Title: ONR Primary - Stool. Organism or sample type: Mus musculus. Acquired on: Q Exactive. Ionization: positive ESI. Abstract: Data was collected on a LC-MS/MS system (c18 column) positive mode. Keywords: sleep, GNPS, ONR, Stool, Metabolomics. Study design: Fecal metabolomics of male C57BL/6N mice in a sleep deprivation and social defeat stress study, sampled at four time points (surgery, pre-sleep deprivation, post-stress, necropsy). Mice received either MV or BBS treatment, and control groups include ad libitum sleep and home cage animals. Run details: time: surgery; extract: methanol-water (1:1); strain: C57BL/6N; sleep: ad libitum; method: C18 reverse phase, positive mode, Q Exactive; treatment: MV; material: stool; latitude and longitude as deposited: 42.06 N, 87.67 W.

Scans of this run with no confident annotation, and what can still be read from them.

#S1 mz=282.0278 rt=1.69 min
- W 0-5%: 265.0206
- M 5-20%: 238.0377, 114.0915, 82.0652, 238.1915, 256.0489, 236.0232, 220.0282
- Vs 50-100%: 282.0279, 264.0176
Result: Ranked ion formulas (unconfirmed): C8H12NO8S+ (score 0.81, explains 73%). The first would be C8H11NO8S as [M+H]+. Under C8H12NO8S+: assigned ions: 264.0176 C8H10NO7S+, 238.0377 C7H12NO6S+, 236.0232 C7H10NO6S+, 220.0282 C7H10NO5S+, 114.0915 C6H12NO+, 82.0652 C5H8N+. Neutral losses: H2O to 264.0176, CO2 to 238.0377.

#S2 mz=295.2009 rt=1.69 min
- W 0-5%: 101.0603 [C5H9O2+ (C11H18N2O lost)], 102.0910 [C5H12NO+ (C11H15NO2 lost)], 207.1206, 149.0593 [C9H9O2+ (C7H18N2O lost)], 173.9567, 55.0548, 236.0018, 100.0747
- M 5-20%: 196.1326 [C11H18NO2+ (C5H9NO lost)]
- S 20-50%: 295.2014 [C16H27N2O3+ precursor], 278.1743 [C16H24NO3+ (NH3 lost)], 107.0492 [C7H7O+ (C9H20N2O2 lost)]
- Vs 50-100%: 206.1172 [C12H16NO2+ (C4H11NO lost)]
Result: Composition C16H27N2O3+; not identified further. A better scan would help confirm this. Confidence 0.96.

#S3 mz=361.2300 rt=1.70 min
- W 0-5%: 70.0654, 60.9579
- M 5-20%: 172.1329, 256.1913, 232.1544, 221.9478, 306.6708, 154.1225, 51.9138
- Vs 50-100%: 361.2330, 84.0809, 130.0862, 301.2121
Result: Low-mass fragments fit 154.1225 C9H16NO+, 130.0862 C6H12NO2+, 84.0809 C5H10N+, 70.0654 C4H8N+.

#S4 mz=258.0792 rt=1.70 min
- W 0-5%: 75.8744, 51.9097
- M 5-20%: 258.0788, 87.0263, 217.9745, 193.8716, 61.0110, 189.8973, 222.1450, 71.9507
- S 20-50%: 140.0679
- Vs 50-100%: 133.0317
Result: Ranked ion formulas (unconfirmed): C11H16NO4S+ (score 0.36, explains 42%).

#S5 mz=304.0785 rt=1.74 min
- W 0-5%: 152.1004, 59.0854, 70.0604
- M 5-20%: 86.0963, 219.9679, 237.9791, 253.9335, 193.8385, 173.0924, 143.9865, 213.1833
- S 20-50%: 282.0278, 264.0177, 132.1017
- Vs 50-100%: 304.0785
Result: Low-mass fragments fit 132.1017 C6H14NO2+, 86.0963 C5H12N+, 59.0854 C4H11+.

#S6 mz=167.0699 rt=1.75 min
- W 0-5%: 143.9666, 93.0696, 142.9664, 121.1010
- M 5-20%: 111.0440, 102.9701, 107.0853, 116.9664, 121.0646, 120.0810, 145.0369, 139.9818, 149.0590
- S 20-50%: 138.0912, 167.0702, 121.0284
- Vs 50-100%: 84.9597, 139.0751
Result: C9H11O3+; most likely C9H10O3 as [M+H]+. No structure assigned.

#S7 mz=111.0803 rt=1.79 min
- W 0-5%: 106.9637, 105.0033, 88.0041, 69.0704, 65.0392, 55.0183, 50.9434
- M 5-20%: 87.0042, 83.0494 [C5H7O+ (C2H4 lost)], 93.0700 [C7H9+ (H2O lost)], 83.0605
- S 20-50%: 88.9525
- Vs 50-100%: 70.9420, 55.0546 [C4H7+ (C3H4O lost)], 111.0803 [C7H11O+ precursor], 83.0856 [C6H11+ (CO lost)]
Result: Composition C7H11O+; not identified further. Confidence 1.00.

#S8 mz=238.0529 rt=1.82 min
- W 0-5%: 150.0371 [C8H8NS+ (C3H4O3 lost)], 54.0320, 60.9498
- M 5-20%: 84.0809
- S 20-50%: 192.0477 [C10H10NOS+ (CH2O2 lost)]
- Vs 50-100%: 238.0531 [C11H12NO3S+ precursor]
Result: Best ion formula, uncertain: C11H12NO3S+. Confidence 0.61.

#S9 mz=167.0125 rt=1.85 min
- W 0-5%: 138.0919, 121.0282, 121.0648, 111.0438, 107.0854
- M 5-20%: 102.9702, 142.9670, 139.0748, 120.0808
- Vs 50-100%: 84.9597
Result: Probably not a sample metabolite as such: calcium adduct ion, CaC5H7N2O2+. Confidence 0.71.

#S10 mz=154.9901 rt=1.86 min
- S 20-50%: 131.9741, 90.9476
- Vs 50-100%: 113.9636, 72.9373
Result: Likely inorganic or metal-containing ion. Confidence 0.80.

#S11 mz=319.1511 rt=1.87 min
- M 5-20%: 231.0760 [C12H11N2O3+ (C2H8N4 lost)], 284.0760, 160.0265, 130.0650 [C9H8N+ (C5H11N5O3 lost)], 139.0922, 80.0876
- S 20-50%: 259.1182 [C13H15N4O2+ (CH4N2O lost)]
- Vs 50-100%: 277.1288 [C13H17N4O3+ (CH2N2 lost)], 319.1523 [C14H19N6O3+ precursor], 302.1236 [C14H16N5O3+ (NH3 lost)]
Result: Best ion formula, uncertain: C14H19N6O3+. Confidence 0.77.

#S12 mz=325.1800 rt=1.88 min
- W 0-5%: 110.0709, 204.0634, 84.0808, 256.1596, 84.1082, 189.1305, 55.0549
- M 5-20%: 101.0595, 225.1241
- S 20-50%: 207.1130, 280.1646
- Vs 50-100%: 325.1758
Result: Low-mass fragments fit 110.0709 C5H8N3+, 101.0595 C5H9O2+, 84.0808 C5H10N+, 55.0549 C4H7+.

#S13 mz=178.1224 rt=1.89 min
- W 0-5%: 151.0628, 155.9748, 68.9613, 76.9887, 101.0648, 52.0198
- M 5-20%: 137.0603, 58.0658 [C3H8N+ (C8H8O lost)], 136.0397, 104.0499 [C7H6N+ (C4H10O lost)], 132.0446
- S 20-50%: 91.0545 [C7H7+ (C4H9NO lost)]
- Vs 50-100%: 178.1223 [C11H16NO+ precursor], 160.0395, 119.0491 [C8H7O+ (C3H9N lost)]
Result: C11H16NO+; most likely C11H15NO as [M+H]+. No structure assigned. Confidence 0.90.

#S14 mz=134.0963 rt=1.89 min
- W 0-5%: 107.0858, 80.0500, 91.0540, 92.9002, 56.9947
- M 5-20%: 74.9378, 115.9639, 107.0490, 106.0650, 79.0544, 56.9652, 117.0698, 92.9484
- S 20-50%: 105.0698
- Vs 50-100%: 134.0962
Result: Composition C9H12N+; not identified further. May be an in-source fragment.

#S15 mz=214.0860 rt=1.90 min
- W 0-5%: 158.9277, 72.0811, 170.0960, 99.8521, 118.9932
- M 5-20%: 141.0008, 70.0656, 84.9601, 169.0756, 84.0810, 158.0275, 172.0755 [C11H10NO+ (C2H2O lost)], 176.9386, 196.0771
- S 20-50%: 154.0648 [C11H8N+ (C2H4O2 lost)], 214.0873 [C13H12NO2+ precursor]
- Vs 50-100%: 168.0805 [C12H10N+ (CH2O2 lost)]
Result: C13H12NO2+; most likely C13H11NO2 as [M+H]+. No structure assigned. Confidence 0.72.

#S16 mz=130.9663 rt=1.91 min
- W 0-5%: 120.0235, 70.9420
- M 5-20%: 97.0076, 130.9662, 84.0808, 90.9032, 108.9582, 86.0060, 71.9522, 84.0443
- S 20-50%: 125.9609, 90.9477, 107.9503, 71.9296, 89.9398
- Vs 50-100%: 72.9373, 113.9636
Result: Likely inorganic or metal-containing ion. Confidence 0.80.

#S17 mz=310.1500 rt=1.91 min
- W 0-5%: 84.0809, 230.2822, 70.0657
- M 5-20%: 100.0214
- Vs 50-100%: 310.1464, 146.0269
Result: Ranked ion formulas (unconfirmed): C13H28NO3S2+ (score 0.13, explains 89%). Low-mass fragments fit 84.0809 C5H10N+.

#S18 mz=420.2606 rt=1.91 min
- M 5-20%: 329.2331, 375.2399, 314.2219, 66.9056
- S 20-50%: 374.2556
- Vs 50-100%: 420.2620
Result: Neutral losses: CH3NO to 375.2399, CH2O2 to 374.2556.

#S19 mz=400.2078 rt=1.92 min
- W 0-5%: 135.9444, 237.9912, 95.0600 [C5H7N2+], 119.9385, 242.8818, 78.0210, 60.9257, 51.9669
- M 5-20%: 156.0774 [C6H10N3O2+], 312.2318, 112.0869 [C5H10N3+]
- S 20-50%: 354.2030 [C17H28N3O5+ (CH2O2 lost)]
- Vs 50-100%: 400.2071 [C18H30N3O7+ precursor], 110.0710 [C5H8N3+]
Result: Best ion formula, uncertain: C18H30N3O7+. Another ion of the same compound would help confirm this. Confidence 0.66.

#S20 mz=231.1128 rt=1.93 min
- W 0-5%: 144.0807 [C10H10N+ (C3H5NO2 lost)], 186.1478, 102.0545, 84.9598, 198.0049
- M 5-20%: 214.0864 [C13H12NO2+ (NH3 lost)], 168.0809 [C12H10N+ (CH5NO2 lost)], 72.0447 [C3H6NO+ (C10H9NO lost)], 231.1132 [C13H15N2O2+ precursor], 154.0646 [C11H8N+ (C2H7NO2 lost)]
- S 20-50%: 188.0703 [C11H10NO2+ (C2H5N lost)], 118.0495, 130.0649 [C9H8N+ indolylmethyl (quinolinium)], 146.0597 [C9H8NO+ (C4H7NO lost)]
- Vs 50-100%: 158.0963 [C11H12N+ (C2H3NO2 lost)]
Result: [M+H]+ of C13H14N2O2, probably Tetrahydroharman-3-carboxylic acid, CC1NC(C(=O)O)Cc2c1[nH]c1ccccc21. Likely class: Harmala alkaloids. Confidence 0.86.
Structure candidates for C13H14N2O2 [M+H]+, most likely first: Tetrahydroharman-3-carboxylic acid, CC1NC(C(=O)O)Cc2c1[nH]c1ccccc21: 86% | none of these: 14%

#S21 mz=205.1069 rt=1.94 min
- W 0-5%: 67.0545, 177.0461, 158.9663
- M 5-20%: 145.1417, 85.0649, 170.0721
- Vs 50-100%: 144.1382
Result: Low-mass fragments fit 85.0649 C5H9O+.

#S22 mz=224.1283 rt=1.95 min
- M 5-20%: 126.0547 [C6H8NO2+ (C6H10O lost)], 55.0546 [C4H7+ (C8H11NO3 lost)], 84.0809 [C5H10N+ (C7H8O3 lost)], 83.0493 [C5H7O+ (C7H11NO2 lost)], 200.0170, 179.9994, 163.0293, 97.9553
- Vs 50-100%: 112.0392 [C5H6NO2+ (C7H12O lost)]
Result: Best ion formula, uncertain: C12H18NO3+. Confidence 0.82.

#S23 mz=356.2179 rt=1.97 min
- W 0-5%: 112.0870 [C5H10N3+], 216.7805, 140.0237
- M 5-20%: 156.0766 [C6H10N3O2+], 95.0604 [C5H7N2+]
- S 20-50%: 110.0712 [C5H8N3+], 310.2130 [C16H28N3O3+ (CH2O2 lost)]
- Vs 50-100%: 356.2177 [C17H30N3O5+ precursor]
Result: C17H30N3O5+; most likely C17H29N3O5 as [M+H]+. No structure assigned. Likely class: Carboxylic acids and derivatives. A better scan would help confirm this. Confidence 0.76.

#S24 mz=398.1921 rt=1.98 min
- W 0-5%: 190.8427, 194.2330, 117.8721, 93.8655, 70.9911
- M 5-20%: 380.1820 [C18H26N3O6+ (H2O lost)], 95.0603 [C5H7N2+], 84.0807 [C5H10N+]
- S 20-50%: 110.0712 [C5H8N3+], 156.0766 [C6H10N3O2+]
- Vs 50-100%: 398.1896 [C18H28N3O7+ precursor]
Result: C18H28N3O7+; most likely C18H27N3O7 as [M+H]+. No structure assigned. A better scan would help confirm this. Confidence 0.87.

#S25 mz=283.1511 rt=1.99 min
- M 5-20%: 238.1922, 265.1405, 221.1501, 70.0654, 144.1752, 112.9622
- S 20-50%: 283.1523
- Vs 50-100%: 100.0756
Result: Neutral losses: H2O to 265.1405. Low-mass fragments fit 100.0756 C5H10NO+, 70.0654 C4H8N+.
